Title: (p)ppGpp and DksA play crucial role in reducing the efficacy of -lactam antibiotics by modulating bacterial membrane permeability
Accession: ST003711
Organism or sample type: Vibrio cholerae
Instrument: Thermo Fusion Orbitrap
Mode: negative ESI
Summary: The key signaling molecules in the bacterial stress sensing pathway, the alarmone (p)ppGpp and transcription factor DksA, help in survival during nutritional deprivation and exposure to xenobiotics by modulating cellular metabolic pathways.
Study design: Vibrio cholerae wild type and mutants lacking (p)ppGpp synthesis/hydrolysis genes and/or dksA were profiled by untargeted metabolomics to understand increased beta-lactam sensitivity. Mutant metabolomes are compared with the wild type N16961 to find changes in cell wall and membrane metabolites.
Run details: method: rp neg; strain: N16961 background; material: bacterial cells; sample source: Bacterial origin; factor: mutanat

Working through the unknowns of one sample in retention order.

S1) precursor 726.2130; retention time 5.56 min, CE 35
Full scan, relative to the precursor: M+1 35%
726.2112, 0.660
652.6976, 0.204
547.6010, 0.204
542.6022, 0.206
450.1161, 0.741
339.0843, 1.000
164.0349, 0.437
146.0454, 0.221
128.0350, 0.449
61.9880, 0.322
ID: Best ion formula, uncertain: C30H32N9O13-.
Peaks: 726.2112: C30H32N9O13- precursor | 450.1161: C20H16N7O6- | 339.0843: C15H11N6O4- | 164.0349: C8H6NO3- | 146.0454: C5H8NO4- | 128.0350: C5H6NO3-

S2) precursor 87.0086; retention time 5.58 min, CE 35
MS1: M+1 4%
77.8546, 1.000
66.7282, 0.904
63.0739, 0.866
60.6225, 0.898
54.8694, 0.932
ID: The ion is C3H3O3-. Possibly formed in the source. Some main peaks are unassigned, so the spectrum may be mixed.

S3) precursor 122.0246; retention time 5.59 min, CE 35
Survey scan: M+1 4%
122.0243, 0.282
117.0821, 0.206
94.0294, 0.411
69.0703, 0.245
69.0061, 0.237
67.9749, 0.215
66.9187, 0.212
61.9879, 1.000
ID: Best ion formula, uncertain: C6H4NO2-. This scan alone may not settle the call. Some main peaks are unassigned, so the spectrum may be mixed.

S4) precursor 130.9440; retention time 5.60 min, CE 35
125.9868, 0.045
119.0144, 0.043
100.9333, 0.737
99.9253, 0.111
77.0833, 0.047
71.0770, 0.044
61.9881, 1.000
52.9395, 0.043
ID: Likely inorganic or metal-containing ion. The spectrum may be mixed.

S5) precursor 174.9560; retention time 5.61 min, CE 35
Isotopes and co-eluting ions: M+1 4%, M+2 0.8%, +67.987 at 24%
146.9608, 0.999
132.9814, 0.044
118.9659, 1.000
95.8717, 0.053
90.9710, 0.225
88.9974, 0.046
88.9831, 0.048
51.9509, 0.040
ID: Probably not a sample metabolite as such: calcium adduct ion, CaC3H3O6-.

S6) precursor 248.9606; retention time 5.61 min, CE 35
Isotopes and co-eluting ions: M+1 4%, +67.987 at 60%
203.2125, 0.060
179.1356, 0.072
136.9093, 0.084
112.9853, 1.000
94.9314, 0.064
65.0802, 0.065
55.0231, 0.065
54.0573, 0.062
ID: Likely inorganic or metal-containing ion. This scan alone may not settle the call.

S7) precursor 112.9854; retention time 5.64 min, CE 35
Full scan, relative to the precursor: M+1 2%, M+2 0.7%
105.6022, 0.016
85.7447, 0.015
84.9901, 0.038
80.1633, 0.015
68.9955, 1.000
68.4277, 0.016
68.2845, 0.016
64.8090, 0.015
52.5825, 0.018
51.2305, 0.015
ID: Likely Trifluoroacetic acid, O=C(O)C(F)(F)F (C2HF3O2, [M-H]-). Likely class: Carboxylic acids and derivatives.
Structure candidates for C2HF3O2 [M-H]-, most likely first: 81% Trifluoroacetic acid, O=C(O)C(F)(F)F | 19% something else
Peaks: 68.9955: CF3- (loss of CO2)

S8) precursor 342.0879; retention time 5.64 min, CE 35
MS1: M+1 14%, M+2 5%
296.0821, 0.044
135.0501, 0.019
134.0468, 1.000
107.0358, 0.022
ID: Likely 5'-methylthioadenosine, CSCC1OC(n2cnc3c(N)ncnc32)C(O)C1O (C11H15N5O3S, [M+HCOO]-).
Structure candidates for C11H15N5O3S [M+HCOO]-, most likely first: 82% 5'-methylthioadenosine, CSCC1OC(n2cnc3c(N)ncnc32)C(O)C1O | 18% something else
Peaks: 296.0821: C11H14N5O3S- (loss of CH2O2) | 134.0468: C5H4N5- deprotonated adenine
